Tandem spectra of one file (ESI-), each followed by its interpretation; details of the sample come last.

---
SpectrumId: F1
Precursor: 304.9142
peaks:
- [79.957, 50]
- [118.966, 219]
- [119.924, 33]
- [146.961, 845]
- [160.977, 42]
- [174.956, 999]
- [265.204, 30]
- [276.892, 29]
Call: Reads as inorganic or metal-containing ion. Observed at 706 s. Collision energy 35.

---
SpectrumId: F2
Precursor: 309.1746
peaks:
- [79.957, 90]
- [80.965, 66, "HO3S-"]
- [90.986, 48, "C2H3O2S-"]
- [96.960, 999, "HO4S-"]
- [189.060, 31]
- [240.945, 31]
- [309.174, 997, "precursor"]
Call: Likely formula C14H30O5S ([M-H]-, ion C14H29O5S-). Class: Organic sulfuric acids and derivatives. Observed at 706 s. Collision energy 35.

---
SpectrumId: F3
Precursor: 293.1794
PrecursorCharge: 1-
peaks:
- [71.014, 45, "C3H3O2-"]
- [77.992, 34]
- [79.957, 223]
- [80.965, 65, "HO3S-"]
- [96.960, 999, "HO4S- (C14H28 lost)"]
- [164.093, 35]
- [179.938, 42]
- [220.147, 116]
- [221.155, 266, "C14H21O2- (H8O2S lost)"]
- [230.219, 40]
- [236.105, 129]
- [293.179, 777, "precursor"]
Call: Tentatively Myristyl sulfate, CCCCCCCCCCCCCCOS(=O)(=O)O or a related isomer (C14H30O4S, [M-H]-). Class: Organic sulfuric acids and derivatives. Observed at 706 s. Collision energy 35.
Candidates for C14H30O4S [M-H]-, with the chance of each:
Myristyl sulfate, CCCCCCCCCCCCCCOS(=O)(=O)O: 0.51
sodium-tetradecyl-sulfate, CCCCC(CC)CCC(CC(C)C)OS(=O)(=O)O: 0.11
something else: 0.38

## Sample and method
Source: Homo sapiens
Mass spectrometer: Thermo Fusion Tribrid Orbitrap
Sample metadata: treatment: before FMT-AID; material: colon biopsy; clinical group: ulcerative colitis; sample source: Biopsy; factor: Pre-FMT; chromatography: Reversed phase; ACQUITY UPLC CSH C18 (100 x 1 mm, 1.7 um)
Project: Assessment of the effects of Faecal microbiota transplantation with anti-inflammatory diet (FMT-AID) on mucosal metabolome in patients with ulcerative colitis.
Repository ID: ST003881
